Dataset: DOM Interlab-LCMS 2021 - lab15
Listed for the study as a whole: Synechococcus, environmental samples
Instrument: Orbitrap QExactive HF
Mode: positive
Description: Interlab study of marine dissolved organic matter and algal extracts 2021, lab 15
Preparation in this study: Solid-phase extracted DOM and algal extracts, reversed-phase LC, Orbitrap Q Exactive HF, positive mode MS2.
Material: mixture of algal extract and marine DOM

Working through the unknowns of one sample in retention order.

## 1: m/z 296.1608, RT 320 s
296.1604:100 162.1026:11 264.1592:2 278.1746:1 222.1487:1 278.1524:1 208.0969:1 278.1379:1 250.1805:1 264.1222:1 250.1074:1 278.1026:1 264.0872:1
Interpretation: Best ion formula, uncertain: C14H22N3O4+. This ion alone may not settle the call.
Assigned peaks: 296.1604: C14H22N3O4+ (precursor); 250.1074: C13H16NO4+ (loss of CH6N2); 222.1487: C13H20NO2+ (loss of CH2N2O2); 208.0969: C11H14NO3+ (loss of C3H8N2O); 162.1026: C9H12N3+

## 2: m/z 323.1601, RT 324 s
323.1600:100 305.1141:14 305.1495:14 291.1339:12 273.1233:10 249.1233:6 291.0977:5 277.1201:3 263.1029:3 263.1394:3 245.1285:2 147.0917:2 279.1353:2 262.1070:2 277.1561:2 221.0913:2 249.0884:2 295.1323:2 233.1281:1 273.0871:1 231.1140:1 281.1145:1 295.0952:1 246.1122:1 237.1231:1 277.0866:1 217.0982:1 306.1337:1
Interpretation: Best ion formula, uncertain: C16H23N2O5+.
Assigned peaks: 323.1600: C16H23N2O5+ (precursor); 306.1337: C16H20NO5+ (loss of NH3); 305.1495: C16H21N2O4+ (loss of H2O); 291.1339: C15H19N2O4+ (loss of CH4O); 281.1145: C13H17N2O5+ (loss of C3H6); 279.1353: C14H19N2O4+ (loss of C2H4O); 277.1561: C15H21N2O3+ (loss of CH2O2); 273.1233: C15H17N2O3+ (loss of CH6O2); 263.1394: C14H19N2O3+ (loss of C2H4O2); 263.1029: C13H15N2O4+ (loss of C3H8O); 249.1233: C13H17N2O3+ (loss of C3H6O2); 249.0884: C12H13N2O4+ (loss of C4H10O); 246.1122: C14H16NO3+ (loss of C2H7NO2); 245.1285: C14H17N2O2+ (loss of C2H6O3); 237.1231: C12H17N2O3+ (loss of C4H6O2); 233.1281: C13H17N2O2+ (loss of C3H6O3); 231.1140: C13H15N2O2+ (loss of C3H8O3); 217.0982: C12H13N2O2+; 147.0917: C9H11N2+

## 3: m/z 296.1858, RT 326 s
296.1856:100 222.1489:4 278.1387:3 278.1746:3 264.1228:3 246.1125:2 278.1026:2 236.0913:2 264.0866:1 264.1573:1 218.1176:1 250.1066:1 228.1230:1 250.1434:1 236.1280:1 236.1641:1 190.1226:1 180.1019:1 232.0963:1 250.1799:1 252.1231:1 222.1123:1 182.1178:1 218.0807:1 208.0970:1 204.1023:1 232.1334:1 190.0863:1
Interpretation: Best ion formula, uncertain: C16H26NO4+. This spectrum alone may not be enough to confirm it.

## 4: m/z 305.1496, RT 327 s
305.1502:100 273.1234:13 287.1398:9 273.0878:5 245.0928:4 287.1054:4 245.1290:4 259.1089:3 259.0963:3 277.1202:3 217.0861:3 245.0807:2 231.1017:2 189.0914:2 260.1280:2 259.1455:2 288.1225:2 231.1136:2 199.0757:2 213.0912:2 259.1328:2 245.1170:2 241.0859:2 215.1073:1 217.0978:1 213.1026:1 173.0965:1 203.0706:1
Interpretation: Ion C16H21N2O4+, likely [M+H]+ of C16H20N2O4; structure open.
Assigned peaks: 305.1502: C16H21N2O4+ (precursor); 287.1398: C16H19N2O3+ (loss of H2O); 273.1234: C15H17N2O3+ (loss of CH4O); 260.1280: C15H18NO3+ (loss of CH3NO); 259.1455: C15H19N2O2+ (loss of CH2O2); 259.1089: C14H15N2O3+ (loss of C2H6O); 259.0963: C15H15O4+ (loss of CH6N2); 245.1290: C14H17N2O2+ (loss of C2H4O2); 245.1170: C15H17O3+ (loss of CH4N2O); 245.0928: C13H13N2O3+ (loss of C3H8O); 245.0807: C14H13O4+ (loss of C2H8N2); 241.0859: C15H13O3+ (loss of CH8N2O); 231.1136: C13H15N2O2+ (loss of C3H6O2); 231.1017: C14H15O3+ (loss of C2H6N2O); 217.0978: C12H13N2O2+ (loss of C4H8O2); 217.0861: C13H13O3+ (loss of C3H8N2O); 215.1073: C14H15O2+ (loss of C2H6N2O2); 213.1026: C13H13N2O+ (loss of C3H8O3); 213.0912: C14H13O2+ (loss of C2H8N2O2); 203.0706: C12H11O3+; 199.0757: C13H11O2+; 189.0914: C12H13O2+; 173.0965: C12H13O+
Chance of each structure for C16H20N2O4 [M+H]+: Tomaymycin, CC=C1CC2C(OC)Nc3cc(O)c(OC)cc3C(=O)N2C1 0.27; none of these 0.73

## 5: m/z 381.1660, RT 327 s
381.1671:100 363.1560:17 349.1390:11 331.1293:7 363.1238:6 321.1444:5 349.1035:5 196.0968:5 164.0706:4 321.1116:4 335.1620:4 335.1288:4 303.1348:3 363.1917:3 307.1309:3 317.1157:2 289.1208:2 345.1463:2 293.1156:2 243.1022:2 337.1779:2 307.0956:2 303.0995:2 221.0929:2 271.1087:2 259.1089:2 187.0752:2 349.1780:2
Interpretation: Best ion formula, uncertain: C18H25N2O7+. This scan alone may not settle the call.

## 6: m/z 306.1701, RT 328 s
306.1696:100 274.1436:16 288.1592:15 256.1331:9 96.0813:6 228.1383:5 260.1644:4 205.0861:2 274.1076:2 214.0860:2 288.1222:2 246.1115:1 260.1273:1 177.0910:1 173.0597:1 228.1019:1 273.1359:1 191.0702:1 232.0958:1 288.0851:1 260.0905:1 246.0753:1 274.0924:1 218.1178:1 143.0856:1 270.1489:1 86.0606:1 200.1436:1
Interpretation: Ion C17H24NO4+, likely [M+H]+ of C17H23NO4; structure open.
Assigned peaks: 306.1696: C17H24NO4+ (precursor); 288.1592: C17H22NO3+ (loss of H2O); 274.1436: C16H20NO3+ (loss of CH4O); 270.1489: C17H20NO2+ (loss of 2 H2O); 260.1644: C16H22NO2+ (loss of CH2O2); 256.1331: C16H18NO2+ (loss of CH6O2); 228.1383: C15H18NO+ (loss of C2H6O3); 228.1019: C14H14NO2+ (loss of C3H10O2); 218.1178: C13H16NO2+ (loss of C4H8O2); 205.0861: C12H13O3+; 191.0702: C11H11O3+; 177.0910: C11H13O2+; 173.0597: C11H9O2+; 143.0856: C11H11+; 96.0813: C6H10N+
Chance of each structure for C17H23NO4 [M+H]+: COC1CC=C2CCN3CCCC4(O)COC(=O)C=C4C23C1 0.21; COC1CC=C2CCN3CCCC4(CO)OC(=O)C=C4C23C1 0.06; CCC1=CC2CC3(OC(=O)C=C13)C1CCC(C(OC)OC)N21 0.04; COC(=O)CCC1CC2=CC(=O)OC23CC1N1CCCCC13 (in silico) 0.03; none of these 0.66

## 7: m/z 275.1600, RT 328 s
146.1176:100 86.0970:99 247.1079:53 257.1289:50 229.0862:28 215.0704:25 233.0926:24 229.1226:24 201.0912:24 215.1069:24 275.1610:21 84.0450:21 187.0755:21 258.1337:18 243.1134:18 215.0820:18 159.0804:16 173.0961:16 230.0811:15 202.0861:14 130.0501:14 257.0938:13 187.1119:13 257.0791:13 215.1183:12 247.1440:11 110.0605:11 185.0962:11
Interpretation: Best ion formula, uncertain: C12H23N2O5+.

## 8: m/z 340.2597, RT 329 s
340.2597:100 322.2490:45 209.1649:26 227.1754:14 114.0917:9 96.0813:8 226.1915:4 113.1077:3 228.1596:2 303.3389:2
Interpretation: [M+H]+ of C18H33N3O3; best candidate, uncertain: O=C1CCCCCNC(=O)CCCCCNC(=O)CCCCCN1.
Assigned peaks: 340.2597: C18H34N3O3+ (precursor); 322.2490: C18H32N3O2+ (loss of H2O); 228.1596: C12H22NO3+; 227.1754: C12H23N2O2+; 226.1915: C12H24N3O+; 209.1649: C12H21N2O+; 114.0917: C6H12NO+; 113.1077: C6H13N2+; 96.0813: C6H10N+
Chance of each structure for C18H33N3O3 [M+H]+: O=C1CCCCCNC(=O)CCCCCNC(=O)CCCCCN1 0.61; none of these 0.39

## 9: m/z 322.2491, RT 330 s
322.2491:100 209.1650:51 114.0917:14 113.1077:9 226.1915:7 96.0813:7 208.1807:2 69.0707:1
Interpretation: Best ion formula, uncertain: C18H32N3O2+.
Assigned peaks: 322.2491: C18H32N3O2+ (precursor); 226.1915: C12H24N3O+ (loss of C6H8O); 209.1650: C12H21N2O+; 114.0917: C6H12NO+; 113.1077: C6H13N2+; 96.0813: C6H10N+

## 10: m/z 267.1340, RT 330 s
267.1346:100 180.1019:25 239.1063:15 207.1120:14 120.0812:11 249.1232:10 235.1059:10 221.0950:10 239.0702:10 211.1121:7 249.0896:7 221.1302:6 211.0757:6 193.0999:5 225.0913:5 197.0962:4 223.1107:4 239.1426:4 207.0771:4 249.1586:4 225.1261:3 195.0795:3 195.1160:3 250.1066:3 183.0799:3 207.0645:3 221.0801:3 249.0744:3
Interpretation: Ion C13H19N2O4+, likely [M+H]+ of C13H18N2O4; structure open.

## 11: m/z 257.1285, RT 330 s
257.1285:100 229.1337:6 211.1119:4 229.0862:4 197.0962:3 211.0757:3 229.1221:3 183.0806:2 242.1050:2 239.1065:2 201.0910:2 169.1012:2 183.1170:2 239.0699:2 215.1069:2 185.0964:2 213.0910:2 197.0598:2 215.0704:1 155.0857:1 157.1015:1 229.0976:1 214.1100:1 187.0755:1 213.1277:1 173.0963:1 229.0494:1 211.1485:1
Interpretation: Best ion formula, uncertain: C15H17N2O2+.
Assigned peaks: 257.1285: C15H17N2O2+ (precursor); 242.1050: C14H14N2O2+•; 229.1337: C14H17N2O+ (loss of CO); 229.0976: C13H13N2O2+ (loss of C2H4); 215.1069: C14H15O2+ (loss of CH2N2); 214.1100: C13H14N2O+•; 213.0910: C14H13O2+ (loss of CH4N2); 211.0757: C14H11O2+ (loss of CH6N2); 201.0910: C13H13O2+ (loss of C2H4N2); 197.0962: C14H13O+ (loss of CH4N2O); 197.0598: C13H9O2+ (loss of C2H8N2); 187.0755: C12H11O2+ (loss of C3H6N2); 185.0964: C13H13O+ (loss of C2H4N2O); 183.1170: C14H15+ (loss of CH2N2O2); 183.0806: C13H11O+ (loss of C2H6N2O); 173.0963: C12H13O+ (loss of C3H4N2O); 169.1012: C13H13+ (loss of C2H4N2O2); 157.1015: C12H13+; 155.0857: C12H11+

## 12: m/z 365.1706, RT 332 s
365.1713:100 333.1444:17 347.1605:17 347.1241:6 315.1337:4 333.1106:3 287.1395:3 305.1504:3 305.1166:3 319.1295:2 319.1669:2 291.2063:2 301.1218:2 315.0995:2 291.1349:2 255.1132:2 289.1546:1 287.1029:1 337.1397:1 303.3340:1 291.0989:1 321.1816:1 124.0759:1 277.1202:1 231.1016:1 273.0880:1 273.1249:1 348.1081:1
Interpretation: Ion formula C18H25N2O6+; adduct and structure open. This scan alone may not settle the call.
Assigned peaks: 365.1713: C18H25N2O6+ (precursor); 347.1605: C18H23N2O5+ (loss of H2O); 337.1397: C16H21N2O6+ (loss of C2H4); 333.1444: C17H21N2O5+ (loss of CH4O); 321.1816: C17H25N2O4+ (loss of CO2); 319.1669: C17H23N2O4+ (loss of CH2O2); 319.1295: C16H19N2O5+ (loss of C2H6O); 305.1504: C16H21N2O4+ (loss of C2H4O2); 291.1349: C15H19N2O4+ (loss of C3H6O2); 291.0989: C14H15N2O5+ (loss of C4H10O); 289.1546: C16H21N2O3+ (loss of C2H4O3); 287.1395: C16H19N2O3+ (loss of C2H6O3); 287.1029: C15H15N2O4+ (loss of C3H10O2); 273.1249: C15H17N2O3+ (loss of C3H8O3); 255.1132: C15H15N2O2+; 231.1016: C14H15O3+; 124.0759: C7H10NO+

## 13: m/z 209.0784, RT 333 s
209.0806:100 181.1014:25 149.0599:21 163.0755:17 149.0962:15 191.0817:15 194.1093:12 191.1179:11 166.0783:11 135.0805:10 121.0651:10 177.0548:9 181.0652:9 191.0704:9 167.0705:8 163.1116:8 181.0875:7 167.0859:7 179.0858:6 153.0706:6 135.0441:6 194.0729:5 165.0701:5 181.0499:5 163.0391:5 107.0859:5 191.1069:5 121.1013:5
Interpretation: Fragments with one fitting formula: 107.0859 C8H11+.

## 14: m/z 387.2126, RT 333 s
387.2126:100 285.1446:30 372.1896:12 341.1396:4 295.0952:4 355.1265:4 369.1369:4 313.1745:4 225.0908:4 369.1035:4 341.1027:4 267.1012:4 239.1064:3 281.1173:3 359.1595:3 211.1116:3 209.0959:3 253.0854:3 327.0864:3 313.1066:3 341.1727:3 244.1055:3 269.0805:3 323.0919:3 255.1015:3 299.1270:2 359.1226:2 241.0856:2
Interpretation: No annotation.

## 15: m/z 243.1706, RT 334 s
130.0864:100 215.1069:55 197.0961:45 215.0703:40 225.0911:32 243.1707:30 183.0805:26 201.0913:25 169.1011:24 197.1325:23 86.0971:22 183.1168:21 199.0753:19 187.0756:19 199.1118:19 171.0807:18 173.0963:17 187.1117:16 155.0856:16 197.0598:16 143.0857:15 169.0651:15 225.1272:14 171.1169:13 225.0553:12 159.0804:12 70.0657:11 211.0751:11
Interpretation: Best ion formula, uncertain: C12H23N2O3+. This scan alone may not settle the call.
